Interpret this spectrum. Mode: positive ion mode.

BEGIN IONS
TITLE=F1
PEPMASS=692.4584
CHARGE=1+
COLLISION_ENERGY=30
60.9826 25
71.0864 31 C5H11+
89.0605 62 C4H9O2+
103.0398 100 C4H7O3+
133.0862 33 C6H13O3+
185.9842 29
246.9813 31
291.2331 29 C19H31O2+
474.3994 33
END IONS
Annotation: Ion formula probably C35H66NO12+. This spectrum alone may not be enough to confirm it. Observed at 10.4 min.

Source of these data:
Organism listed for the study: Reticulitermes speratus
Acquired on: Q Exactive
Run details: tissue: Primary king midgut content; isolate: PKMC_MT548; sex: male
Accession: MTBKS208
